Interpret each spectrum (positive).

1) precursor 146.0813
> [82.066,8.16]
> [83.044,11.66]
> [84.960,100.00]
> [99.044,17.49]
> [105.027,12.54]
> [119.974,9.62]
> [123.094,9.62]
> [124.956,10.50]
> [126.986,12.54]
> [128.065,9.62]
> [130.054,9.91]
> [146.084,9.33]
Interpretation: Ion formula probably C6H12NO3+. Much of the strong signal is not assigned to this ion. Retention time: 52 s.

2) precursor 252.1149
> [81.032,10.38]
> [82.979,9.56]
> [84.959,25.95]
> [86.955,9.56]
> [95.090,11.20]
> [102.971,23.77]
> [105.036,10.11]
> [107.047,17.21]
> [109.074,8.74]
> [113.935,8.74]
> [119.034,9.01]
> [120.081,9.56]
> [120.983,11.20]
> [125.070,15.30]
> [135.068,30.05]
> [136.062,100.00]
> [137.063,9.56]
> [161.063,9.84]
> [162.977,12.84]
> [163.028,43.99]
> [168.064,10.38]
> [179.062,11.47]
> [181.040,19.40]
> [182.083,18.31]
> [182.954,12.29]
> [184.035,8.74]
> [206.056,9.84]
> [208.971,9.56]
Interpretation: Small ions: 120.081 C8H10N+. Retention time: 52 s.

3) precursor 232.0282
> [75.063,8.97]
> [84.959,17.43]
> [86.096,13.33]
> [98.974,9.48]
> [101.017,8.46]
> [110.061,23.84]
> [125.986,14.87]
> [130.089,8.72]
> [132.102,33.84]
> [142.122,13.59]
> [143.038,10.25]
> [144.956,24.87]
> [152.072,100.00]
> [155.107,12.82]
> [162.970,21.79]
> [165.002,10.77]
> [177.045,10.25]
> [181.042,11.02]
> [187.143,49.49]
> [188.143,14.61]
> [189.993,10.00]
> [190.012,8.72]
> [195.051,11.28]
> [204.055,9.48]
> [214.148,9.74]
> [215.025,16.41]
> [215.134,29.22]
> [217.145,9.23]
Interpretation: Ion formula probably C8H10NO5S+. Much of the strong signal is not assigned to this ion. Retention time: 83 s.

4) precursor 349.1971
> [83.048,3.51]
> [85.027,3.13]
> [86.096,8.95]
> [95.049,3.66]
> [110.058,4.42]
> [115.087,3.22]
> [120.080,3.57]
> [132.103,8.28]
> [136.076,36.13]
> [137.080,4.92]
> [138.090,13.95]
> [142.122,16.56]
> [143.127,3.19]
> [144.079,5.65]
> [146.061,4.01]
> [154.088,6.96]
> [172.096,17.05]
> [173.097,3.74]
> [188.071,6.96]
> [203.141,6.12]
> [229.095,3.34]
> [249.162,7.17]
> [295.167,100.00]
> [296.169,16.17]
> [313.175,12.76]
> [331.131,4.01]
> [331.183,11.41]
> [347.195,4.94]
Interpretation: Ion formula probably C15H29N2O7+. A better scan would help confirm this. Retention time: 157 s.

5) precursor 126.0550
> [77.039,9.78]
> [80.035,5.25]
> [80.049,8.83] C5H6N+ (CH2O2 lost)
> [81.055,10.50]
> [81.071,8.11]
> [82.065,49.63] C5H8N+ (CO2 lost)
> [84.961,19.57]
> [85.023,7.64]
> [97.992,7.64]
> [108.045,87.11] C6H6NO+ (H2O lost)
> [108.081,8.11]
> [109.029,98.34] C6H5O2+ (NH3 lost)
> [109.903,2.63]
> [110.034,9.55]
> [110.972,11.93]
> [126.055,100.00] C6H8NO2+ precursor
Interpretation: Ion formula probably C6H8NO2+. Possibly formed in the source. Retention time: 166 s.

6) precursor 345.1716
> [91.056,5.37]
> [94.045,4.62]
> [103.054,7.40] C8H7+
> [105.034,34.45] C7H5O+
> [105.072,6.38]
> [119.086,7.34] C9H11+
> [121.064,5.91] C8H9O+
> [122.036,7.34]
> [131.053,5.37]
> [133.063,16.44]
> [135.082,9.24]
> [137.059,96.53] C8H9O2+
> [138.064,8.01]
> [139.082,5.16]
> [151.076,16.03] C9H11O2+ (C11H14O3 lost)
> [156.066,5.10]
> [163.076,100.00] C10H11O2+ (C10H14O3 lost)
> [164.080,9.51]
> [181.048,6.59]
> [185.134,4.62]
> [189.085,5.44]
> [189.126,4.96]
> [209.090,4.69]
> [226.149,5.16]
> [295.131,12.57]
> [325.185,4.89]
> [327.098,7.27]
> [328.127,4.75]
Interpretation: Ion formula C20H25O5+; adduct and structure open. A better scan would help confirm this. Retention time: 180 s.
Possible structures (probability): Secoisolariciresinol, COc1cc(CC(CO)C(CO)Cc2ccc(O)c(OC)c2)ccc1O as [M+H-H2O]+: 21%; 3,4-Divanillyltetrahydrofuran, COc1cc(CC2COCC2Cc2ccc(O)c(OC)c2)ccc1O as [M+H]+: 5%; C=CCC1CC2(C(C)Cc3ccc(OC)c(O)c3)OCOC2=CC1=O as [M+H]+: 3%; not listed: 71%

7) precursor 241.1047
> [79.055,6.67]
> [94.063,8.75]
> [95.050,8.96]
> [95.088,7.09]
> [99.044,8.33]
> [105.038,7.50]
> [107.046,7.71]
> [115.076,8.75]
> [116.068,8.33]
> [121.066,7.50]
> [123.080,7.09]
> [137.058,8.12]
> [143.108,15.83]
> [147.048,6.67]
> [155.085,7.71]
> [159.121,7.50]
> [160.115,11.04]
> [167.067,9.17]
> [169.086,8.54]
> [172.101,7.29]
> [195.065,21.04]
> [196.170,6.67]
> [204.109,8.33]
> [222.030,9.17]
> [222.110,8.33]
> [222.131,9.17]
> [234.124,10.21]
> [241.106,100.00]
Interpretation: Small ions: 169.086 C9H13O3+, 99.044 C5H7O2+. Retention time: 183 s.

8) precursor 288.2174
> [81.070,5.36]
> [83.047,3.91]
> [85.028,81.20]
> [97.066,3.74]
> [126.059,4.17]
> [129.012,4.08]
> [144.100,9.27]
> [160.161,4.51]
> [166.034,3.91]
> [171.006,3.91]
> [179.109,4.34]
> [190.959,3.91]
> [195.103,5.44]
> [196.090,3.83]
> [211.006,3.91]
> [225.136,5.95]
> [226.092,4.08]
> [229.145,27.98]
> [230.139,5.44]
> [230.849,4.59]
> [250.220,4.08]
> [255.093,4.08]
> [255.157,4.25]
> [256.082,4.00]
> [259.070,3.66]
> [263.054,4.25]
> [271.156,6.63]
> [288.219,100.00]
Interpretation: Small ions: 85.028 C4H5O2+, 81.070 C6H9+. Retention time: 189 s.

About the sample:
Species: Homo sapiens
Mass spectrometer: maXis
Sample metadata: cesarean delivery: Yes; material: stool; extract: 90% ethanol; clinical group: rotavirus vaccine non-responder; treatment: antibiotic use: Never
Project: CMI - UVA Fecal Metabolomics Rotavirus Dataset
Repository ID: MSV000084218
